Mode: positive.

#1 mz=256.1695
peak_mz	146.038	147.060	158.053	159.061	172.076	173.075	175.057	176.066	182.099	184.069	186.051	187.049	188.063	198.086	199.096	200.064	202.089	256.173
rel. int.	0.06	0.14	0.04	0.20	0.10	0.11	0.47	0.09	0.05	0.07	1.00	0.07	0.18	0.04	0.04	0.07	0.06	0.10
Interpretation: Tentative composition C17H22NO+. This scan alone may not settle the call. Some main peaks are unassigned, so the spectrum may be mixed. Elutes at 4.1 min.

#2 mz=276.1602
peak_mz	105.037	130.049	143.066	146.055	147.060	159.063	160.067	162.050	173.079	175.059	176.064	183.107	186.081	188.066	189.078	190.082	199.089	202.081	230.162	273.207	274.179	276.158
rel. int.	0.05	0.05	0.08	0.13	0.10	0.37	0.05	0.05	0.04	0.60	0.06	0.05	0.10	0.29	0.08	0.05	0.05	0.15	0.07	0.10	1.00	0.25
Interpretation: Tentative composition C16H22NO3+. This scan alone may not settle the call. Some main peaks are unassigned, so the spectrum may be mixed. Elutes at 4.2 min.

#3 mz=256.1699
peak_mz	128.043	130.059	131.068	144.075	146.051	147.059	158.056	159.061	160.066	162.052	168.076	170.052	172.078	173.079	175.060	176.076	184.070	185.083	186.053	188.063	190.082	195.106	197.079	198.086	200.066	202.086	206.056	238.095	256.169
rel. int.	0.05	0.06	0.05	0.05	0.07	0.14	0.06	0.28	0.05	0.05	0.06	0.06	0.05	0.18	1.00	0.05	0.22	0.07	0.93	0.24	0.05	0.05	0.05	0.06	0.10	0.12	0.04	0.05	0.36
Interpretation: Tentative composition C17H22NO+. This scan alone may not settle the call. Some main peaks are unassigned, so the spectrum may be mixed. Elutes at 4.2 min.

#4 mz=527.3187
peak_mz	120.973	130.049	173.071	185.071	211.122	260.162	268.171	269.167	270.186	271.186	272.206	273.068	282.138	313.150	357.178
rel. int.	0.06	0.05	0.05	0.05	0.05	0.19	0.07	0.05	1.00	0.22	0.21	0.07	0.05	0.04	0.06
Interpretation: Tentative composition C26H48NaO9+. Some main peaks are unassigned, so the spectrum may be mixed. Elutes at 4.2 min.

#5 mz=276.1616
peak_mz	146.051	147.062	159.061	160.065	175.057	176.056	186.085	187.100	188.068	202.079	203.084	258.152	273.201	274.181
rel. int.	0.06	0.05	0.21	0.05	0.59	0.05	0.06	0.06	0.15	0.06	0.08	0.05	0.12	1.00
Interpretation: Tentative composition C16H22NO3+. Some main peaks are unassigned, so the spectrum may be mixed. Elutes at 4.2 min.

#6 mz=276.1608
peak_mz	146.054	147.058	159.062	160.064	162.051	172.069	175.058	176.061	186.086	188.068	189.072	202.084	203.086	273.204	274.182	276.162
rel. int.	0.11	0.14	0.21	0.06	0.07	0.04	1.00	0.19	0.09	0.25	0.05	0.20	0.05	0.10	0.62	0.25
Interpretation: Tentative composition C16H22NO3+. Some main peaks are unassigned, so the spectrum may be mixed. Elutes at 4.3 min.

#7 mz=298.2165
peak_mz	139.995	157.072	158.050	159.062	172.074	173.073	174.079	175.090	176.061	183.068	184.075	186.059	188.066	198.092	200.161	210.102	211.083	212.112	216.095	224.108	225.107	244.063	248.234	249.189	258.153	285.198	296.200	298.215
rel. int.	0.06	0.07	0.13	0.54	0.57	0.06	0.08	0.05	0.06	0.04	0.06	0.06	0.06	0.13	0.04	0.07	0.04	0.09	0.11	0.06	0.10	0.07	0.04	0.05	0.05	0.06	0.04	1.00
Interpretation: Tentative composition C20H28NO+. This scan alone may not settle the call. Elutes at 4.3 min.

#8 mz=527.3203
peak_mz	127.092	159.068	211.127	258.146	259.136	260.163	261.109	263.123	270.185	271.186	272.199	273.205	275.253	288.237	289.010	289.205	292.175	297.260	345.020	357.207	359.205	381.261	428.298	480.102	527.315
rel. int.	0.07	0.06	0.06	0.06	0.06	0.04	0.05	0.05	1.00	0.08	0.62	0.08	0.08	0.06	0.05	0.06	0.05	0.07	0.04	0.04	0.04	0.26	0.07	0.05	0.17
assignment	-	-	-	-	-	-	-	C13H20NaO4+	-	-	-	C15H29O4+	-	-	-	-	-	-	-	-	-	C20H38NaO5+ loss of C6H10O4	-	-	C26H48NaO9+ (precursor)
Interpretation: Tentatively Rha-C10-C10, CCCCCCCC(CC(=O)O)OC(=O)CC(CCCCCCC)OC1OC(C)C(O)C(O)C1O or a related isomer (C26H48O9, [M+Na]+). Confidence 0.55. Elutes at 4.3 min.
Chance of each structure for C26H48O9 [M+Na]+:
  55% Rha-C10-C10, CCCCCCCC(CC(=O)O)OC(=O)CC(CCCCCCC)OC1OC(C)C(O)C(O)C1O
  45% none of these

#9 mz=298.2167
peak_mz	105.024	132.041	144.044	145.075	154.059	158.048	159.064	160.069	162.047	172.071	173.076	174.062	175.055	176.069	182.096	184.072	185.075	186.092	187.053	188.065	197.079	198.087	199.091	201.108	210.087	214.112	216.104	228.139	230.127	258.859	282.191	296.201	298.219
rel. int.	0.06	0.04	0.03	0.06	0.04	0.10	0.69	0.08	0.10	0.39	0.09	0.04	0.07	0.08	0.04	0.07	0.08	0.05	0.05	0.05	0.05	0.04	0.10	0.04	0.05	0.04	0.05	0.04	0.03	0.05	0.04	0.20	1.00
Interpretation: Tentative composition C20H28NO+. This scan alone may not settle the call. Elutes at 4.4 min.

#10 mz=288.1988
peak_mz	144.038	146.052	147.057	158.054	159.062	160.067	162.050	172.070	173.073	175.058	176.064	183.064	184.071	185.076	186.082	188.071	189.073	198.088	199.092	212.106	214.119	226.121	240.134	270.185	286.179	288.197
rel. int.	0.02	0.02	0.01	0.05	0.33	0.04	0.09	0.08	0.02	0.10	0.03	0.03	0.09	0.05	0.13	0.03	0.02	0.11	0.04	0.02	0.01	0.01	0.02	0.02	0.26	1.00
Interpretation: Tentative composition C18H26NO2+. This scan alone may not settle the call. Elutes at 4.4 min.

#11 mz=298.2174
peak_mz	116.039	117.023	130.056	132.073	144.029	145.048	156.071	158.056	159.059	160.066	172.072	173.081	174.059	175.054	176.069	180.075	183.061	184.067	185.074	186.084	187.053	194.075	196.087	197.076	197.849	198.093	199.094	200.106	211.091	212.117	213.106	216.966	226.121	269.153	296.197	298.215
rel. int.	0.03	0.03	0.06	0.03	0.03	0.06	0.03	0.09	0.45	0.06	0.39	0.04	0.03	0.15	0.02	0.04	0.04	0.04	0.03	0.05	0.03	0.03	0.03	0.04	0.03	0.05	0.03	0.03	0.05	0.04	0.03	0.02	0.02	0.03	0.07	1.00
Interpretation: Tentative composition C20H28NO+. This scan alone may not settle the call. Elutes at 4.4 min.

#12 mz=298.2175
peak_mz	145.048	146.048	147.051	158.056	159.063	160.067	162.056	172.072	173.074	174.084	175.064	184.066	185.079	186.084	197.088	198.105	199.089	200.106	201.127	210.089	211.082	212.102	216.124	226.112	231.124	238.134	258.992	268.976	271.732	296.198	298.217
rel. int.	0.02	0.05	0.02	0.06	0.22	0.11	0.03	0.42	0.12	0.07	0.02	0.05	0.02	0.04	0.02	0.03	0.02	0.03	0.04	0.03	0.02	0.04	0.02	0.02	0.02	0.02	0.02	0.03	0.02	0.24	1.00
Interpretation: Ion formula C20H28NO+; adduct and structure open. Some main peaks are unassigned, so the spectrum may be mixed. Elutes at 4.4 min.

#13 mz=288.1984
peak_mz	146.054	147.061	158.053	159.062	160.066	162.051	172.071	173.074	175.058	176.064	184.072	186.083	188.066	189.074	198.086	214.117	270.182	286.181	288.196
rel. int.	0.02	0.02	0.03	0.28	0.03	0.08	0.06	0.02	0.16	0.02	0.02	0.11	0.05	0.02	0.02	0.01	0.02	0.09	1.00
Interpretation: Tentative composition C18H26NO2+. Elutes at 4.5 min.

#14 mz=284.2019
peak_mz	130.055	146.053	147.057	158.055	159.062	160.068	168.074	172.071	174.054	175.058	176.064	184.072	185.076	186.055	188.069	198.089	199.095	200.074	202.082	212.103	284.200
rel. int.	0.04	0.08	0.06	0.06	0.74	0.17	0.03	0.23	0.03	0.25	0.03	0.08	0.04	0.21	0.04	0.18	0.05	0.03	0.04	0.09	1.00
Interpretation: Tentative composition C19H26NO+. This scan alone may not settle the call. Some main peaks are unassigned, so the spectrum may be mixed. Elutes at 4.5 min.

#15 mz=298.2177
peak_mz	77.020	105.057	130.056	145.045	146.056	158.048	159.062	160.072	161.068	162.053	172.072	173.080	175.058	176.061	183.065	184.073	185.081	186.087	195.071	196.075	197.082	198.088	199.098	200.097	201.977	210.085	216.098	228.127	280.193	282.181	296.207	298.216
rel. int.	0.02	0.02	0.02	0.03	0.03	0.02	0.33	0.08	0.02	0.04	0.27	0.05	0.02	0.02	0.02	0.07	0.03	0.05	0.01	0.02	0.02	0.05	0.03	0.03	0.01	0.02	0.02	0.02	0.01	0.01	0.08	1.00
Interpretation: Tentative composition C20H28NO+. This scan alone may not settle the call. Elutes at 4.5 min.

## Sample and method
Species: Pseudomonas aeruginosa
Instrument: microTOF LC
Extract: ethyl acetate/methanol
Strain: PA14
Genotype: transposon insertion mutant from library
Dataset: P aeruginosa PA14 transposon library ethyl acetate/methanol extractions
